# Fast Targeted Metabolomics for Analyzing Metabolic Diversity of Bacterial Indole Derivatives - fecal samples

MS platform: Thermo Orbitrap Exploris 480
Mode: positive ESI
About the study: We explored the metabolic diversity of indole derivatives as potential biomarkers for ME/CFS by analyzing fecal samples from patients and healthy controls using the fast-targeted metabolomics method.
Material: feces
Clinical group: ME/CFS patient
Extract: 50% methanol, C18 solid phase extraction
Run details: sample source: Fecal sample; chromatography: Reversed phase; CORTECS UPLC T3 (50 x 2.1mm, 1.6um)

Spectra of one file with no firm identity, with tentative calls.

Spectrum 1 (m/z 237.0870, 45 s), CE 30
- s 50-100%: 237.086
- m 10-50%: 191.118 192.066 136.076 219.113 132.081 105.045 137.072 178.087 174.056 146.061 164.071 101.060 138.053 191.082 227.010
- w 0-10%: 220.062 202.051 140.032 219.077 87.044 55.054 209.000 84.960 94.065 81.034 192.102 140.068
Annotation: Precursor loses NH3 to 220.062, CH3NO to 192.066, CH2O2 to 191.082, C5H8O4 to 105.045. Low-mass fragments fit 146.061 C9H8NO+, 137.072 C7H9N2O+, 136.076 C8H10NO+, 132.081 C9H10N+, 105.045 C6H5N2+.

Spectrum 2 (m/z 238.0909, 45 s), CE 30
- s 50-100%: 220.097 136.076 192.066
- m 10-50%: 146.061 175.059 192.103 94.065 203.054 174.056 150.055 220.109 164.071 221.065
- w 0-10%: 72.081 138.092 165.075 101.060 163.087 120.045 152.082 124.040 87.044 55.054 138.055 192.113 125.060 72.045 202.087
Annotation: Precursor loses NH3 to 221.065, H2O + NH3 to 203.054. Low-mass fragments fit 150.055 C8H8NO2+, 146.061 C9H8NO+, 136.076 C8H10NO+, 94.065 C6H8N+, 72.081 C4H10N+.

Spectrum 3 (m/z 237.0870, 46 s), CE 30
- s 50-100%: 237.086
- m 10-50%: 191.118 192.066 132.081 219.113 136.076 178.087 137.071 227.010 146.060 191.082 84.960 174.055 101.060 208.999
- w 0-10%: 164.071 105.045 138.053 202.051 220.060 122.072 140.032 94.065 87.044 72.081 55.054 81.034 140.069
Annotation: Precursor loses H2O + NH3 to 202.051, CH3NO to 192.066, CH2O2 to 191.082, C5H8O4 to 105.045. Low-mass fragments fit 146.060 C9H8NO+, 137.071 C7H9N2O+, 136.076 C8H10NO+, 132.081 C9H10N+, 101.060 C5H9O2+.

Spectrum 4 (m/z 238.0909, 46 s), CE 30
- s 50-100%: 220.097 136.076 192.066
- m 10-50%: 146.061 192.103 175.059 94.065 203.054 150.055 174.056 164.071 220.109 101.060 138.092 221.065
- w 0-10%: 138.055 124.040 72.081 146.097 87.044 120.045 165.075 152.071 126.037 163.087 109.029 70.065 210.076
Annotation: Precursor loses NH3 to 221.065, H2O + NH3 to 203.054. Low-mass fragments fit 150.055 C8H8NO2+, 146.061 C9H8NO+, 136.076 C8H10NO+, 101.060 C5H9O2+, 94.065 C6H8N+.

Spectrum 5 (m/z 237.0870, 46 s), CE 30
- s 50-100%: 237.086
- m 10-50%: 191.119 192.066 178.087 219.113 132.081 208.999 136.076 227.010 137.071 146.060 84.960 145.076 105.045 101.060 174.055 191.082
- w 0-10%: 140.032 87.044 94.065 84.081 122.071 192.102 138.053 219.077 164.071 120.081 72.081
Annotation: Precursor loses H2O to 219.077, CH3NO to 192.066, CH2O2 to 191.082, C5H8O4 to 105.045. Low-mass fragments fit 146.060 C9H8NO+, 145.076 C9H9N2+, 137.071 C7H9N2O+, 136.076 C8H10NO+, 132.081 C9H10N+.

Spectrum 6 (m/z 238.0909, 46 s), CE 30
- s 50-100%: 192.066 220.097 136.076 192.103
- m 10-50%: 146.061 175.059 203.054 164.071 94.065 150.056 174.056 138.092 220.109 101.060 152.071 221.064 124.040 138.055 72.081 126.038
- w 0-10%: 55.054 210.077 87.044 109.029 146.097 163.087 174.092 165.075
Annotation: Precursor loses NH3 to 221.064, H2O + NH3 to 203.054. Low-mass fragments fit 150.056 C8H8NO2+, 146.061 C9H8NO+, 138.092 C8H12NO+, 136.076 C8H10NO+, 94.065 C6H8N+.

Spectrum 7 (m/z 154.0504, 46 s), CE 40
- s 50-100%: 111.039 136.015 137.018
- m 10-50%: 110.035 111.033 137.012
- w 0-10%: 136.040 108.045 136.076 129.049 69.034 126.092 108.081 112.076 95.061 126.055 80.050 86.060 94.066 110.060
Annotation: Low-mass fragments fit 110.035 C4H4N3O+, 108.045 C6H6NO+.

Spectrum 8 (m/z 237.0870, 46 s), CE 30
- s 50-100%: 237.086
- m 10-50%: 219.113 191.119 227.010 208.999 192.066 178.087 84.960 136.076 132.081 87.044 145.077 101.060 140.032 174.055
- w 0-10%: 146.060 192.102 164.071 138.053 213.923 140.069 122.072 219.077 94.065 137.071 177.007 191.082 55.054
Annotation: Precursor loses H2O to 219.077, CH3NO to 192.066, CH2O2 to 191.082. Low-mass fragments fit 145.077 C9H9N2+, 136.076 C8H10NO+, 132.081 C9H10N+, 101.060 C5H9O2+, 87.044 C4H7O2+.

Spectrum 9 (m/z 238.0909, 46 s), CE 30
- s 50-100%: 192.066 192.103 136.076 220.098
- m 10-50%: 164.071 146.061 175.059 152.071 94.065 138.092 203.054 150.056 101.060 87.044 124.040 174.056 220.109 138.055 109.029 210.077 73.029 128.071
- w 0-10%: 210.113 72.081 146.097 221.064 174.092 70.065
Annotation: Precursor loses H2O + NH3 to 203.054. Low-mass fragments fit 152.071 C8H10NO2+, 146.061 C9H8NO+, 138.092 C8H12NO+, 136.076 C8H10NO+, 94.065 C6H8N+.

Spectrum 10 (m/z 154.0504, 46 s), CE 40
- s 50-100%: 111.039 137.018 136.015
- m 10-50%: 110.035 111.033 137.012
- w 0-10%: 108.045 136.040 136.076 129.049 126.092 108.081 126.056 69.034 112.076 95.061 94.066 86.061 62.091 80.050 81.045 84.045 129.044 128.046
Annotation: Low-mass fragments fit 110.035 C4H4N3O+, 108.045 C6H6NO+.

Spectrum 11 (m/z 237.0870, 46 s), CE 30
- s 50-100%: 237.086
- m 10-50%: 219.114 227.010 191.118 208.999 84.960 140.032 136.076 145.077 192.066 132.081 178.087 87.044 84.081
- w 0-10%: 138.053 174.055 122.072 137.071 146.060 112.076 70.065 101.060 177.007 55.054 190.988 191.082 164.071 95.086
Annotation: Ion formula probably C11H13N2O4+. This spectrum alone may not be enough to confirm it.

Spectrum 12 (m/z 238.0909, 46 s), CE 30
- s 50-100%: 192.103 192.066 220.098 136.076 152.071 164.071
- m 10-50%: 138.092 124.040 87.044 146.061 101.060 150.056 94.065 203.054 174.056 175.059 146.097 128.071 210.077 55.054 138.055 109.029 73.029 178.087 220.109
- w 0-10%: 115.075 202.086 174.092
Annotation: Precursor loses H2O + NH3 to 203.054. Low-mass fragments fit 152.071 C8H10NO2+, 138.092 C8H12NO+, 136.076 C8H10NO+, 124.040 C6H6NO2+, 87.044 C4H7O2+.

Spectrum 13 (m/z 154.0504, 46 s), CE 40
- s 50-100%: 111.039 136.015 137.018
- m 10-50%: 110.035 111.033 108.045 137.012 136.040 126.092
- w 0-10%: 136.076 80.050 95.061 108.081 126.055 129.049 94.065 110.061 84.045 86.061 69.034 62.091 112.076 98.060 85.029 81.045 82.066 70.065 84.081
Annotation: Precursor loses H2O to 136.040, CH2O2 to 108.045. Low-mass fragments fit 136.040 C7H6NO2+, 126.055 C6H8NO2+, 110.035 C4H4N3O+, 108.045 C6H6NO+, 80.050 C5H6N+.

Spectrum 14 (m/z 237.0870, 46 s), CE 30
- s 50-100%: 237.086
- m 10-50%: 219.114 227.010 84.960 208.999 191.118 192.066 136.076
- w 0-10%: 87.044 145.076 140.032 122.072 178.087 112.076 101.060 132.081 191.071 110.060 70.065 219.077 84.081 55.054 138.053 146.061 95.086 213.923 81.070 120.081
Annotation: Ion formula probably C11H13N2O4+. This spectrum alone may not be enough to confirm it.

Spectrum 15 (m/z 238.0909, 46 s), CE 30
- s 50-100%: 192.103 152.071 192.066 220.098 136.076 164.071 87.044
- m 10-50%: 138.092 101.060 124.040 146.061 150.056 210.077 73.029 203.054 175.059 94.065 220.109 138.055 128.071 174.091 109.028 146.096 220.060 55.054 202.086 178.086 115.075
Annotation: Precursor loses H2O + NH3 to 203.054. Low-mass fragments fit 152.071 C8H10NO2+, 138.092 C8H12NO+, 136.076 C8H10NO+, 101.060 C5H9O2+, 87.044 C4H7O2+.

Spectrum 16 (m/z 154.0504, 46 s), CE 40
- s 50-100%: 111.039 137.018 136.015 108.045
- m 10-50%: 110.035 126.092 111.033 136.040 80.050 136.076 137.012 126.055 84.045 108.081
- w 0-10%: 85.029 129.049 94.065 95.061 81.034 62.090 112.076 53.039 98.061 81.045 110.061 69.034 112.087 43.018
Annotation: Precursor loses H2O to 136.040, CO to 126.055, CH2O2 to 108.045, C2H2O3 to 80.050. Low-mass fragments fit 136.040 C7H6NO2+, 126.055 C6H8NO2+, 110.035 C4H4N3O+, 108.045 C6H6NO+, 80.050 C5H6N+.

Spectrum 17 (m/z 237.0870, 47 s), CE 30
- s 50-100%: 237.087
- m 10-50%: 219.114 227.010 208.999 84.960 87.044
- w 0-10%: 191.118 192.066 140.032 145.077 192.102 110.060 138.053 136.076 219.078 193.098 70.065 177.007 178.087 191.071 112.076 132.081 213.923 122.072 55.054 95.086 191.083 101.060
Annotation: Precursor loses H2O to 219.078, CO2 to 193.098, CH3NO to 192.066, CH2O2 to 191.083. Low-mass fragments fit 145.077 C9H9N2+, 112.076 C6H10NO+, 110.060 C6H8NO+, 87.044 C4H7O2+, 70.065 C4H8N+.

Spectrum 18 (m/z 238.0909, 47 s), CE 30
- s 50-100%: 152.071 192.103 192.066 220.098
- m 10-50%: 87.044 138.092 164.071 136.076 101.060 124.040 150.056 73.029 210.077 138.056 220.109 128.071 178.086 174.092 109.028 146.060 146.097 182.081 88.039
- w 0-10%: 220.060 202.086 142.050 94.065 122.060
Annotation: Low-mass fragments fit 152.071 C8H10NO2+, 138.092 C8H12NO+, 136.076 C8H10NO+, 101.060 C5H9O2+, 87.044 C4H7O2+.

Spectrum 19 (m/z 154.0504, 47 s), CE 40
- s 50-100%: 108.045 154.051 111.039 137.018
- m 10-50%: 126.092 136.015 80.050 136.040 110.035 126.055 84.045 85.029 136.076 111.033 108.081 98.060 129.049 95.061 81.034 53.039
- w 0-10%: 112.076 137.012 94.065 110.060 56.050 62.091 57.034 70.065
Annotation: Precursor loses H2O to 136.040, CO to 126.055, CH2O2 to 108.045, C2H2O3 to 80.050. Low-mass fragments fit 136.040 C7H6NO2+, 126.055 C6H8NO2+, 110.035 C4H4N3O+, 108.045 C6H6NO+, 80.050 C5H6N+.
